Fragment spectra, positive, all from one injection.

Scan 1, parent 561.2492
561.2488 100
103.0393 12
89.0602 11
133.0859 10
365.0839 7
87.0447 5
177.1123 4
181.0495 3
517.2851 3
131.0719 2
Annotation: Low-mass fragments fit 133.0859 C6H13O3+, 103.0393 C4H7O3+, 89.0602 C4H9O2+, 87.0447 C4H7O2+. Possible markers: 133.0859 (polyethylene glycol unit), 89.0602 (polyethylene glycol unit). Observed at 145 s.

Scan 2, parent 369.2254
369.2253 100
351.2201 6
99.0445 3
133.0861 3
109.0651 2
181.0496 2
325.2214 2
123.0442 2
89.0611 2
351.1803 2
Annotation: Low-mass fragments fit 133.0861 C6H13O3+, 123.0442 C7H7O2+, 109.0651 C7H9O+, 99.0445 C5H7O2+. Possible markers: 133.0861 (polyethylene glycol unit). Observed at 145 s.

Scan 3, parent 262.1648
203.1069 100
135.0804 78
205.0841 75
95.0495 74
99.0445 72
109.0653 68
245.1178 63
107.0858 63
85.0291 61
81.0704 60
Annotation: Ion formula probably C12H24NO5+. Observed at 146 s.

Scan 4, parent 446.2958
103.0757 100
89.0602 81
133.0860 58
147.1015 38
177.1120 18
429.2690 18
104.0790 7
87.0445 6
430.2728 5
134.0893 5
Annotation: [M+NH4]+ of C19H40O10, probably nonaethylene glycol monomethyl ether, COCCOCCOCCOCCOCCOCCOCCOCCOCCO. Class: Organooxygen compounds. Estimated probability 0.73. Observed at 146 s.
Annotated peaks: 87.0445 C4H7O2+ | 89.0602 C4H9O2+ | 103.0757 C5H11O2+ (*CCOCCOC) | 133.0860 C6H13O3+ | 147.1015 C7H15O3+ (*CCOCCOCCOC) | 177.1120 C8H17O4+ | 429.2690 C19H41O10+ (NH3 lost)
Chance of each structure for C19H40O10 [M+NH4]+: nonaethylene glycol monomethyl ether, COCCOCCOCCOCCOCCOCCOCCOCCOCCO (73%) | none of these (27%)

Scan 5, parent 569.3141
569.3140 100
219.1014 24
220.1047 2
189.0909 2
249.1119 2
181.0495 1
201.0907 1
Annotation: [M+Na]+ of C24H50O13, probably dodecaethylene glycol, OCCOCCOCCOCCOCCOCCOCCOCCOCCOCCOCCOCCO. Class: Organooxygen compounds. This ion alone may not settle the call. Estimated probability 0.78. Observed at 146 s.
Annotated peaks: 181.0495 C9H9O4+ | 189.0909 C12H13O2+ | 219.1014 C13H15O3+ | 249.1119 C14H17O4+ | 569.3140 precursor

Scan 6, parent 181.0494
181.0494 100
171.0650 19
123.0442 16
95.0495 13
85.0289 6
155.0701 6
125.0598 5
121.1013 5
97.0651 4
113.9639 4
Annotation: Composition C9H9O4+; not identified further. Possibly formed in the source. Estimated probability 1.00. Observed at 144 s.
Annotated peaks: 85.0289 C4H5O2+ (C5H4O2 lost) | 95.0495 C6H7O+ (C3H2O3 lost) | 97.0651 C6H9O+ (C3O3 lost) | 123.0442 C7H7O2+ (C2H2O2 lost) | 125.0598 C7H9O2+ (C2O2 lost) | 181.0494 precursor

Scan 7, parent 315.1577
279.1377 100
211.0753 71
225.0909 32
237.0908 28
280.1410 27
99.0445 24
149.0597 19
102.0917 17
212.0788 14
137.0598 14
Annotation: [M+H]+ of C19H22O4; a weak lead is Oc1ccc2cc1Oc1ccc(cc1)CCC(O)CC(O)CC2 or something close to it. Estimated probability 0.50. Observed at 145 s.
Annotated peaks: 99.0445 C5H7O2+ | 137.0598 C8H9O2+ (C11H14O2 lost) | 149.0597 C9H9O2+ (C10H14O2 lost) | 211.0753 C14H11O2+ (C5H12O2 lost) | 225.0909 C15H13O2+ (C4H10O2 lost) | 237.0908 C16H13O2+ (C3H10O2 lost) | 279.1377 C19H19O2+ (2 H2O lost)
Chance of each structure for C19H22O4 [M+H]+: Oc1ccc2cc1Oc1ccc(cc1)CCC(O)CC(O)CC2 (32%) | Oc1ccc2cc1Oc1ccc(cc1)CCCCC(O)C(O)C2 (in silico) (4%) | Oc1ccc2cc1Oc1ccc(cc1)C(O)CCCC(O)CC2 (4%) | Oc1ccc2cc1Oc1ccc(cc1)C(O)CC(O)CCCC2 (3%) | none of these (57%)

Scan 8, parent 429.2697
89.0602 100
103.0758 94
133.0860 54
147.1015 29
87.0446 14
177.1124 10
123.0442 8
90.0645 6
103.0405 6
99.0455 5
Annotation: [M+H]+ of C19H40O10, probably nonaethylene glycol monomethyl ether, COCCOCCOCCOCCOCCOCCOCCOCCOCCO. Class: Organooxygen compounds. Estimated probability 0.75. Observed at 147 s.
Annotated peaks: 87.0446 C4H7O2+ | 89.0602 C4H9O2+ | 103.0758 C5H11O2+ (*CCOCCOC) | 123.0442 C7H7O2+ | 133.0860 C6H13O3+ | 147.1015 C7H15O3+ (*CCOCCOCCOC) | 177.1124 C8H17O4+
Chance of each structure for C19H40O10 [M+H]+: nonaethylene glycol monomethyl ether, COCCOCCOCCOCCOCCOCCOCCOCCOCCO (75%) | none of these (25%)

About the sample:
Sample origin: Homo sapiens
Acquired on: Q Exactive
Study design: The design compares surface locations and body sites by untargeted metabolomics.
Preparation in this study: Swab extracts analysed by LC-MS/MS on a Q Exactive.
Material: skin swab
Project: MS Human habitat Group 3
Keywords: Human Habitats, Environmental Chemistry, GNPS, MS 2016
